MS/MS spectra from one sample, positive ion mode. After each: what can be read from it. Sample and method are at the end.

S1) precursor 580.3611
strong (>30%): 184.0739
medium (5-30%): 86.0972 [C5H12N+] 104.1077 [C5H14NO+] 125.0004 [C2H6O4P+] 522.3566 [C26H53NO7P+ loss of C2H2O2]
weak (<5%): 59.0614 60.0817 88.1129 89.0603 185.0776 523.3602
-> Ion formula probably C28H55NO9P+. Likely class: Glycerophospholipids. tR 227 s.

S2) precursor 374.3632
strong (>30%): 312.3268 [C20H42NO+ loss of C2H6O2] 374.3636 [precursor]
medium (5-30%): 70.0660 [C4H8N+] 88.0764 [C4H10NO+] 102.0922 [C5H12NO+] 313.3303
weak (<5%): 57.0709 [C4H9+] 59.0611 71.0862 [C5H11+] 85.1020 91.9293 356.3529 [C22H46NO2+ loss of H2O]
-> [M+H]+ of C22H47NO3; a weak lead is 2-[hexadecyl-[2-(2-hydroxyethoxy)ethyl]amino]ethanol, CCCCCCCCCCCCCCCCN(CCO)CCOCCO or something close to it. tR 224 s.
Ranked candidates for C22H47NO3 [M+H]+: 2-[hexadecyl-[2-(2-hydroxyethoxy)ethyl]amino]ethanol, CCCCCCCCCCCCCCCCN(CCO)CCOCCO: 0.62; something else: 0.38

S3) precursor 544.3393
strong (>30%): 86.0973 [C5H12N+] 104.1077 [C5H14NO+] 146.9821 [C2H5NaO4P+] 184.0739 485.2653 [C23H43NaO7P+ loss of C3H9N] 544.3390 [precursor]
medium (5-30%): 57.0708 [C4H9+] 59.0612 60.0817 [C3H10N+] 67.0551 [C5H7+] 69.0707 [C5H9+] 71.0864 [C5H11+] 81.0707 [C6H9+] 83.0864 [C6H11+] 95.0863 [C7H11+] 97.1020 [C7H13+] 109.1017 [C8H13+] 125.0003 339.2900 355.2848 486.2678
weak (<5%): 340.2935
-> Ion formula probably C26H52NNaO7P+. Likely class: Glycerophospholipids. tR 232 s.

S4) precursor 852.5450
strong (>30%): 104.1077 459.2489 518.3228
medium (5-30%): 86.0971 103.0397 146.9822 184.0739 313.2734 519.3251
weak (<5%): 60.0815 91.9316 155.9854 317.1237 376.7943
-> By mass alone: 104.1077 C5H14NO+, 103.0397 C4H7O3+, 86.0971 C5H12N+. tR 231 s.

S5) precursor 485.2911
strong (>30%): 133.1016 [C10H13+]
medium (5-30%): 59.0613 88.1128 91.0550 [C7H7+ benzyl/tropylium] 134.1048 149.0964 [C10H13O+]
weak (<5%): 57.0708 71.0863 85.0657 89.1160 91.9330 105.0706 147.0807 171.1023
-> Likely CCCc1ccc(C2OC(C(O)CO)C3OC(c4ccc(CCC)cc4)OC(CCC)C3O2)cc1 (C29H40O6, [M+H]+). Likely class: Benzene and substituted derivatives. tR 225 s.
Ranked candidates for C29H40O6 [M+H]+: CCCc1ccc(C2OC(C(O)CO)C3OC(c4ccc(CCC)cc4)OC(CCC)C3O2)cc1: 0.72; something else: 0.28

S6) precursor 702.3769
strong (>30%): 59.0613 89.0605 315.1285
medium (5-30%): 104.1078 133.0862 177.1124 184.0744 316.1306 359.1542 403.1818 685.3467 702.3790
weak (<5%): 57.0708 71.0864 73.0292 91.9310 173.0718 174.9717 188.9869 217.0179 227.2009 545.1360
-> By mass alone: 104.1078 C5H14NO+, 89.0605 C4H9O2+, 59.0613 C2H7N2+. tR 228 s.

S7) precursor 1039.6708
strong (>30%): 104.1077 [C5H14NO+] 146.9822 459.2492 518.3230 1039.6709 [precursor]
medium (5-30%): 86.0972 [C5H12N+] 91.9307 184.0741 313.2737 [C19H37O3+] 339.2899 [C21H39O3+] 460.2500 485.2659 519.3256 544.3385
weak (<5%): 95.0865 105.1113 545.3459
-> Probably LPC 18:2, C26H50NO7P, as [2M+H]+. This ion alone may not settle the call. tR 230 s.

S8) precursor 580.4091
strong (>30%): 184.0737
medium (5-30%): 86.0972 [C5H12N+] 104.1076 [C5H14NO+] 125.0003 [C2H6O4P+] 522.3568 [C26H53NO7P+ loss of C2H6N2]
weak (<5%): 59.0613 60.0817 88.1128 185.0776 523.3600
-> Ion formula probably C28H59N3O7P+. tR 228 s.

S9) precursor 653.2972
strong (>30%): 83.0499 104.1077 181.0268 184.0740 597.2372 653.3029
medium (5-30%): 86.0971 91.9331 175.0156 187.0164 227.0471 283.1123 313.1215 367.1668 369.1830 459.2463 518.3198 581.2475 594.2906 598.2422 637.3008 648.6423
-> Mass differences fit C4H8 to 597.2372. By mass alone: 104.1077 C5H14NO+, 86.0971 C5H12N+. tR 230 s.

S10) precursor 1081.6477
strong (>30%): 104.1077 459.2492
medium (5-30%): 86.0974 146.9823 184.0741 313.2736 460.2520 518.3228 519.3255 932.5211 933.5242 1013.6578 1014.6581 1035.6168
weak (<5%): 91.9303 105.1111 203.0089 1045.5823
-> By mass alone: 104.1077 C5H14NO+, 86.0974 C5H12N+. tR 231 s.

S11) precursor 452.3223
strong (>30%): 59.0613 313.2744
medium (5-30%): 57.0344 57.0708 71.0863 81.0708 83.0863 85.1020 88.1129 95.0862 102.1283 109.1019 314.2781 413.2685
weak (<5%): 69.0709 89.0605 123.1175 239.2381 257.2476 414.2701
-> By mass alone: 109.1019 C8H13+, 102.1283 C6H16N+, 95.0862 C7H11+, 88.1129 C5H14N+, 85.1020 C6H13+, 83.0863 C6H11+, 81.0708 C6H9+, 71.0863 C5H11+, 59.0613 C2H7N2+, 57.0708 C4H9+, 57.0344 C3H5O+. tR 227 s.

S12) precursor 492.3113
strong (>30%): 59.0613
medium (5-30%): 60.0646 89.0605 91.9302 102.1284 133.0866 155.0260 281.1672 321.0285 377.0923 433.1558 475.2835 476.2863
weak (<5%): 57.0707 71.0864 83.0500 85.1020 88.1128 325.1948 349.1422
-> Ion formula probably C25H47ClNO6+. Much of the strong signal is not assigned to this ion. tR 229 s.

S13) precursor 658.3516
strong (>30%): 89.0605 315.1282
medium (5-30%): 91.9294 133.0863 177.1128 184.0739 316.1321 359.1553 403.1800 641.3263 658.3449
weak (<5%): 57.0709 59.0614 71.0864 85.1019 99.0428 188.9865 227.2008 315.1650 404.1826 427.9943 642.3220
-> Mass differences fit NH3 to 641.3263. By mass alone: 89.0605 C4H9O2+. tR 230 s.

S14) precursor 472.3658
strong (>30%): 71.0864 [C5H11+] 85.1020 [C6H13+] 89.0605 121.0654 [C8H9O+] 133.0864 165.0913 [C10H13O2+] 315.1808 [C16H27O6+ loss of C10H23N] 455.3377 [C26H47O6+ loss of NH3]
medium (5-30%): 57.0709 [C4H9+] 59.0614 88.1128 93.0706 [C7H9+] 147.0810 [C10H11O+] 177.1132 209.1188 [C12H17O3+] 261.2222 305.2481 316.1853 456.3416 472.3651 [precursor]
weak (<5%): 455.2755 455.4011
-> C26H50NO6+; most likely C26H46O6 as [M+NH4]+. No structure assigned. tR 232 s.

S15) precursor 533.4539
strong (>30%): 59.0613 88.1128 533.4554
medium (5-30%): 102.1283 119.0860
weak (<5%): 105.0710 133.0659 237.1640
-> Ion formula C32H62NaO4+; adduct and structure open. This ion alone may not settle the call. Much of the strong signal is not assigned to this ion. tR 224 s.

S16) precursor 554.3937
strong (>30%): 104.1076 [C5H14NO+] 184.0738 496.3411 [C24H51NO7P+ loss of C2H6N2]
medium (5-30%): 60.0817 [C3H10N+] 86.0972 [C5H12N+] 125.0003 [C2H6O4P+] 478.3305 [C24H49NO6P+ loss of C2H8N2O] 497.3445
weak (<5%): 105.1109 185.0775 313.2740
-> C26H57N3O7P+; most likely C26H53N2O7P as [M+NH4]+. No structure assigned. tR 228 s.

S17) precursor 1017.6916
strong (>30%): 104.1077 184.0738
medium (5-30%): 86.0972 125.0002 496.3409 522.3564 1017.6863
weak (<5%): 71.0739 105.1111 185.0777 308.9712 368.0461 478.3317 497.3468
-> By mass alone: 104.1077 C5H14NO+, 86.0972 C5H12N+. tR 229 s.

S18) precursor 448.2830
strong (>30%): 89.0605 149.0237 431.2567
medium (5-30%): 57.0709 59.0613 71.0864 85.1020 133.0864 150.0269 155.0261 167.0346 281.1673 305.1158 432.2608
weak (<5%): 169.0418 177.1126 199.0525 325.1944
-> Mass differences fit NH3 to 431.2567. By mass alone: 89.0605 C4H9O2+, 85.1020 C6H13+, 71.0864 C5H11+, 59.0613 C2H7N2+, 57.0709 C4H9+. Tentative formulas, best first: C24H38N3O5+ (score 0.21, explains 85%). tR 227 s.

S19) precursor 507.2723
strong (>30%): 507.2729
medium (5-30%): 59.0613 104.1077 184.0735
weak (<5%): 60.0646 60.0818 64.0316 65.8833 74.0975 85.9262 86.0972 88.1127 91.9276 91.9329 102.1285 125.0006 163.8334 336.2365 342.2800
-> By mass alone: 104.1077 C5H14NO+, 102.1285 C6H16N+, 88.1127 C5H14N+, 86.0972 C5H12N+, 74.0975 C4H12N+, 60.0818 C3H10N+, 59.0613 C2H7N2+. tR 225 s.

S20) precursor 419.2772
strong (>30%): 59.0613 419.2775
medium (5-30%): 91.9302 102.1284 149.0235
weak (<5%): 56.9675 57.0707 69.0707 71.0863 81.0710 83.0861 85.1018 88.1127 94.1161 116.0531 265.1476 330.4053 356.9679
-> Ion formula C23H40NaO5+; adduct and structure open. This ion alone may not settle the call. tR 225 s.

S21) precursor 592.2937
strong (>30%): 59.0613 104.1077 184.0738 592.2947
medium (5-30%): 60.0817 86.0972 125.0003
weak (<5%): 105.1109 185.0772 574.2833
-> By mass alone: 104.1077 C5H14NO+, 86.0972 C5H12N+, 60.0817 C3H10N+, 59.0613 C2H7N2+. tR 224 s.

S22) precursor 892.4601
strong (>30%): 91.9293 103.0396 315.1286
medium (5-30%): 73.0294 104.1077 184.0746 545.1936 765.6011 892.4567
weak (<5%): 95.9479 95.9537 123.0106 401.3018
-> By mass alone: 104.1077 C5H14NO+, 103.0396 C4H7O3+, 73.0294 C3H5O2+. tR 231 s.

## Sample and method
Species: Homo sapiens
MS platform: Q-Exactive
Preparation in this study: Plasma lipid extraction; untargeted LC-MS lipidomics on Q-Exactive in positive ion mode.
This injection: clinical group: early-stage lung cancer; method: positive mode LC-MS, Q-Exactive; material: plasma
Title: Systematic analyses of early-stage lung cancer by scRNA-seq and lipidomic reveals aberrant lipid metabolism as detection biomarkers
